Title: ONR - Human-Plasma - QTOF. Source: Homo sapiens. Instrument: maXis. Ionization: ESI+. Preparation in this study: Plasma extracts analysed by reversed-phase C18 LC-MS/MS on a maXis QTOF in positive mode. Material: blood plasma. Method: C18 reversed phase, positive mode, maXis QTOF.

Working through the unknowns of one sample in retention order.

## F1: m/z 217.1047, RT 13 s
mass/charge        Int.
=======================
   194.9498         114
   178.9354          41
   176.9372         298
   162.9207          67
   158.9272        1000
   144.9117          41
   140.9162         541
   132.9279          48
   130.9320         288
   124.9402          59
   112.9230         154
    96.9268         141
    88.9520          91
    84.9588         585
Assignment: Likely inorganic or metal-containing ion. (p = 0.80)

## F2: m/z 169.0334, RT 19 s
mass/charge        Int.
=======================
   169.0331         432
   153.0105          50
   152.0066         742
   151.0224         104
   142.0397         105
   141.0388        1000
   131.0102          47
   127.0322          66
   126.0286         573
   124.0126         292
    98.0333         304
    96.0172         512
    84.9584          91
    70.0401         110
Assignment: Losses from the precursor: NH3 to 152.0066, CO to 141.0388, HNCO to 126.0286, CH3NO to 124.0126. No formula scored well. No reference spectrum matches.

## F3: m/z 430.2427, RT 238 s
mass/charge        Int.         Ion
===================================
   430.2394          99 C21H36NO8+ precursor
   242.1393          97 C12H20NO4+
   217.1279         120
   216.1222        1000 C10H18NO4+
   176.0937          49
   159.0642         406  C7H11O4+
   123.1161         110    C9H15+
   115.0367          94
   102.0907         131  C5H12NO+
    99.0444         100   C5H7O2+
Assignment: Likely COC(=O)CCC(=O)OCCN1C(C)(C)CC(OC(=O)CCC(=O)OC)CC1(C)C (C21H35NO8, [M+H]+). Class: Carboxylic acids and derivatives. (p = 0.78).
Candidates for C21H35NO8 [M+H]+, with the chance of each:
  COC(=O)CCC(=O)OCCN1C(C)(C)CC(OC(=O)CCC(=O)OC)CC1(C)C 78%
  none of these 22%

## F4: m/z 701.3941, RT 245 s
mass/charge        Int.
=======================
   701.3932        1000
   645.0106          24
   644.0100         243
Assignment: Ion formula C30H62NaO16+; adduct and structure open. This ion alone may not settle the call.

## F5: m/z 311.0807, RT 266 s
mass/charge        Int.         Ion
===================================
   311.0797         177 C12H15N4O4S+ precursor
   245.1030         108 C12H13N4O2+ loss of H2O2S
   230.0811          49
   218.0223          93 C6H8N3O4S+ loss of C6H7N
   173.0574          84
   157.0786          60
   156.0758        1000 C6H10N3O2+
   156.0106         484 C6H6NO2S+
   155.0676          67
   154.0598          93
   141.0525          42
   127.0482          37
   108.0435         418   C6H6NO+
    92.0485         153    C6H6N+
Assignment: Likely Sulfadimethoxine, COc1cc(NS(=O)(=O)c2ccc(N)cc2)nc(OC)n1 (C12H14N4O4S, [M+H]+). Class: Benzene and substituted derivatives. (p = 0.79).
Candidates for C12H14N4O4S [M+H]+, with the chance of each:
  Sulfadimethoxine, COc1cc(NS(=O)(=O)c2ccc(N)cc2)nc(OC)n1 79%
  sulphamoprine, COc1cc(OC)nc(NS(=O)(=O)c2ccc(N)cc2)n1 9%
  Sulfadoxine, COc1ncnc(NS(=O)(=O)c2ccc(N)cc2)c1OC 5%
  none of these 7%

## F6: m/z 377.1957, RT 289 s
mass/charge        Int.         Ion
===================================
   295.1834          53
   209.1176         475 C12H17O3+
   136.0841         142
   135.0798        1000   C9H11O+
   107.0482         177    C7H7O+
Assignment: Likely Bisphenol A bis(2,3-dihydroxypropyl) ether, CC(C)(c1ccc(OCC(O)CO)cc1)c1ccc(OCC(O)CO)cc1 (C21H28O6, [M+H]+). Class: Benzene and substituted derivatives. (p = 0.85).
Candidates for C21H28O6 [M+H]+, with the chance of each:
  Bisphenol A bis(2,3-dihydroxypropyl) ether, CC(C)(c1ccc(OCC(O)CO)cc1)c1ccc(OCC(O)CO)cc1 85%
  none of these 15%

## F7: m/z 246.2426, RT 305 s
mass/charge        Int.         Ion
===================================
   246.2424        1000 C14H32NO2+ precursor
   244.2010          14
   229.2365          25
   228.2333         151 C14H30NO+ loss of H2O
   202.2162          35 C12H28NO+ loss of C2H4O
   106.0855         136
   102.0897          46
    88.0745         192
    70.0640          22
Assignment: Ion formula C14H32NO2+; adduct and structure open. This scan alone may not settle the call. (p = 0.98)

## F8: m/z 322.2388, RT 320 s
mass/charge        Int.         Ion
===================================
   322.2375        1000 C19H32NO3+ precursor
   291.2132         110
   290.2119         661 C18H28NO2+ loss of CH4O
   262.2172         100 C17H28NO+ loss of C2H4O2
   179.1293          84 C11H17NO+•
   137.0775          45
   136.0787          59
   133.0648          39    C9H9O+
   123.0691          58
   122.0609          59   C7H8NO+
Assignment: [M+H]+ of C19H31NO3; a weak lead is methyl 12-(5-hydroxy-6-methyl-2-pyridinyl)dodecanoate, COC(=O)CCCCCCCCCCCc1ccc(O)c(C)n1 or something close to it. (p = 0.51).
Candidates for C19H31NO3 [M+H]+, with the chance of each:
  methyl 12-(5-hydroxy-6-methyl-2-pyridinyl)dodecanoate, COC(=O)CCCCCCCCCCCc1ccc(O)c(C)n1 27%
  none of these 73%

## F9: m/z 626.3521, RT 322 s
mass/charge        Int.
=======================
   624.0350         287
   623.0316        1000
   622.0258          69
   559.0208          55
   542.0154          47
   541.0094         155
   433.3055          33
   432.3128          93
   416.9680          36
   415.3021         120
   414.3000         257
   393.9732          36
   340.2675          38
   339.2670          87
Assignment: Ion C32H52NO11+, likely [M+H]+ of C32H51NO11; structure open. Some main peaks are unassigned, so the spectrum may be mixed.

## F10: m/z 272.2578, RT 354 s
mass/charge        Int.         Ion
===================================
   272.2564         177 C16H34NO2+ precursor
   256.2611          89
   255.2516         169
   254.2479        1000 C16H32NO+ loss of H2O
   158.9251          40
   100.0750         247  C5H10NO+
    86.0580          62
    84.9576          33
Assignment: Ion C16H34NO2+, likely [M+H]+ of C16H33NO2; structure open. (p = 0.81).
Candidates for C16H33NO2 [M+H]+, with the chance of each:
  CCCCCCCCCCCCN1CCOC(O)C1 (in silico) 11%
  none of these 89%

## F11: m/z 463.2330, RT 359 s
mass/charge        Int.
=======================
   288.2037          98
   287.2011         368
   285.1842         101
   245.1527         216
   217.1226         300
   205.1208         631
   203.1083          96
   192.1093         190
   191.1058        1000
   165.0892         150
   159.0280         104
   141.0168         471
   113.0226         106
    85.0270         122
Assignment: Losses from the precursor: C6H8O6 to 287.2011. Low-mass fragments fit 113.0226 C5H5O3+. No formula scored well. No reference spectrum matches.

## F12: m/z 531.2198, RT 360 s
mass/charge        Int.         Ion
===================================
   531.2192         963 C26H36NaO10+ precursor
   485.2162         115 C25H34NaO8+ loss of CH2O2
   356.1921          78
   355.1893        1000
   330.9184          43
   310.1837          62
   309.1812         254 C19H26NaO2+
   199.0214          43 C6H8NaO6+
Assignment: Ion C26H36NaO10+, likely [M+Na]+ of C26H36O10; structure open. (p = 0.90)

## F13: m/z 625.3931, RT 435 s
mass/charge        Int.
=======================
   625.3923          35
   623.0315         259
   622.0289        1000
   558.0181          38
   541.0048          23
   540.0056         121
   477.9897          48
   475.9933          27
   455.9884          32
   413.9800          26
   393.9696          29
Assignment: Tentative composition C34H57O10+. This spectrum alone may not be enough to confirm it. Some main peaks are unassigned, so the spectrum may be mixed.

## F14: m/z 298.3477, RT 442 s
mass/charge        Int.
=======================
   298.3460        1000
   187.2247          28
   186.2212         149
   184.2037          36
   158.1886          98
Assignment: Ion formula C20H44N+; adduct and structure open. This scan alone may not settle the call.

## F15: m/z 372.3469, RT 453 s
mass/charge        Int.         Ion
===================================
   372.3502          38 C22H46NO3+ precursor
   285.2699          31
   284.2667         159
   283.2632        1000 C18H35O2+ loss of C4H11NO
Assignment: [M]+ of C22H46NO3; a weak lead is 2-hexadecanoyloxyethyl-(2-hydroxyethyl)-dimethylazanium, CCCCCCCCCCCCCCCC(=O)OCC[N+](C)(C)CCO or something close to it. Class: Organonitrogen compounds. (p = 0.63).
Candidates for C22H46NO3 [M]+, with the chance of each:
  2-hexadecanoyloxyethyl-(2-hydroxyethyl)-dimethylazanium, CCCCCCCCCCCCCCCC(=O)OCC[N+](C)(C)CCO 63%
  none of these 37%

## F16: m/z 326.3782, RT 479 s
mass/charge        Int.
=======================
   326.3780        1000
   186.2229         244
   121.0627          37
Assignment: Ion formula C22H48N+; adduct and structure open. This scan alone may not settle the call.

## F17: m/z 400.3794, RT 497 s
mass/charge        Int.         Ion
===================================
   400.3836          73
   313.2967          47
   312.2984         151
   311.2946        1000 C20H39O2+ loss of C4H11NO
   283.2604          27
    97.1012          53    C7H13+
Assignment: Tentative composition C24H50NO3+. (p = 0.86).
Candidates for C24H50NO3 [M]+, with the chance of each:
  2-hydroxyethyl-dimethyl-(2-octadecanoyloxyethyl)azanium, CCCCCCCCCCCCCCCCCC(=O)OCC[N+](C)(C)CCO 45%
  none of these 55%

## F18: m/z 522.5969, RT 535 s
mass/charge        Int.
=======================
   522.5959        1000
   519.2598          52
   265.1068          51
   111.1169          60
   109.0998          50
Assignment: Ion formula C36H76N+; adduct and structure open.

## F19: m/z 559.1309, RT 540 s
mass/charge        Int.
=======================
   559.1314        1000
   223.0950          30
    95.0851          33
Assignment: Likely siloxane background ion. This scan alone may not settle the call. (p = 0.93)

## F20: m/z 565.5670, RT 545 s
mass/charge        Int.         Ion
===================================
   565.5684          96 C36H73N2O2+ precursor
   563.4278         230
   340.2549         318
   339.2502         979
   327.3395         235
   311.3174          94
   310.3109         832 C20H40NO+
   309.3283          88
   299.3049         179 C18H39N2O+
   283.2836         136
   282.2794        1000 C18H36NO+
   281.2948         198 C18H37N2+
   247.1663         143
   226.9527          68
Assignment: [M+H]+ of C36H72N2O2; a weak lead is N-[2-(hexadecanoylamino)ethyl]octadecanamide, CCCCCCCCCCCCCCCCCC(=O)NCCNC(=O)CCCCCCCCCCCCCCC or something close to it. Class: Fatty Acyls. (p = 0.68).
Candidates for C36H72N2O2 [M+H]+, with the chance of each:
  N-[2-(hexadecanoylamino)ethyl]octadecanamide, CCCCCCCCCCCCCCCCCC(=O)NCCNC(=O)CCCCCCCCCCCCCCC 68%
  none of these 32%

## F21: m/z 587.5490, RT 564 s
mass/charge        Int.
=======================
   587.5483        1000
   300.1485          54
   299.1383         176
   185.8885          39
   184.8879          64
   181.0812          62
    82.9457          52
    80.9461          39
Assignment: Tentative composition C36H72N2NaO2+. This ion alone may not settle the call.

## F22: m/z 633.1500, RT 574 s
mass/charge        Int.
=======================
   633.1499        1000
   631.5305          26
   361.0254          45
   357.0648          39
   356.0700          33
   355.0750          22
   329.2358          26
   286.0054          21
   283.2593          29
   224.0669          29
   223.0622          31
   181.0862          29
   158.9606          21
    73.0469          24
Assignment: Likely siloxane background ion. This scan alone may not settle the call. (p = 0.93)

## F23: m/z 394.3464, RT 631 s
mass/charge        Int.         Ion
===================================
   394.3465        1000 C28H44N+ precursor
   323.2617         122 C23H33N+•
   322.2568         104
   184.8874          58
   134.0971         160   C9H12N+
   107.9647          55
Assignment: [M+H]+ of C28H43N; best candidate, uncertain: DODPA, CC(C)(C)CC(C)(C)c1ccc(Nc2ccc(C(C)(C)CC(C)(C)C)cc2)cc1. Class: Benzene and substituted derivatives. (p = 0.52).
Candidates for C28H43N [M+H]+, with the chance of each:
  DODPA, CC(C)(C)CC(C)(C)c1ccc(Nc2ccc(C(C)(C)CC(C)(C)C)cc2)cc1 52%
  CCCCCC(C)(C)c1ccc(Nc2ccc(C(C)(C)CCCCC)cc2)cc1 14%
  none of these 34%

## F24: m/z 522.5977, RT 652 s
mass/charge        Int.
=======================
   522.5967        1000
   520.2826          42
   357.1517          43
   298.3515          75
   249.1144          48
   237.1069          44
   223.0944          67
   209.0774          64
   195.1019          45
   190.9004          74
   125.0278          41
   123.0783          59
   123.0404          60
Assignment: Tentative composition C36H76N+. This scan alone may not settle the call.

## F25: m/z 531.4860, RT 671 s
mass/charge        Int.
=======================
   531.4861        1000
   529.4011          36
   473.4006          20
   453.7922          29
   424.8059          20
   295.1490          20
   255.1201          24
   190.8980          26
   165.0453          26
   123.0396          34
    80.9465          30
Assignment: Ion formula C32H64N2NaO2+; adduct and structure open. This ion alone may not settle the call.

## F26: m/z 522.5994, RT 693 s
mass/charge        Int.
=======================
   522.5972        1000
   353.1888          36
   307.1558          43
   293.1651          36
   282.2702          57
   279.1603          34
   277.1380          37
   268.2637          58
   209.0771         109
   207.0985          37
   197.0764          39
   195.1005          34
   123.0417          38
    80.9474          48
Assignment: Tentative composition C36H76N+. This scan alone may not settle the call.

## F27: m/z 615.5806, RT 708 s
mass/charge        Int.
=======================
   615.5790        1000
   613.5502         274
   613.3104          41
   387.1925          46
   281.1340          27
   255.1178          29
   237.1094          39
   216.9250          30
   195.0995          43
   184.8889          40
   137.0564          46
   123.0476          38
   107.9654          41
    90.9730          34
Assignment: Tentative composition C38H76N2NaO2+. This ion alone may not settle the call.

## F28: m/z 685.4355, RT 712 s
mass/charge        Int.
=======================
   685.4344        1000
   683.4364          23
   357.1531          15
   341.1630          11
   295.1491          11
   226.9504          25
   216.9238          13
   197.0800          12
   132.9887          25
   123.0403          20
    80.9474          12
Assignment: Ion formula C42H63NaO4P+; adduct and structure open. This ion alone may not settle the call.

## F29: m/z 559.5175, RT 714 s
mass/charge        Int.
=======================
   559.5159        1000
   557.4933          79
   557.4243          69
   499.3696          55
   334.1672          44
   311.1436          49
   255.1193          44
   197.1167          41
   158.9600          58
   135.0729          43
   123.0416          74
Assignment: Ion formula C34H68N2NaO2+; adduct and structure open. This ion alone may not settle the call.
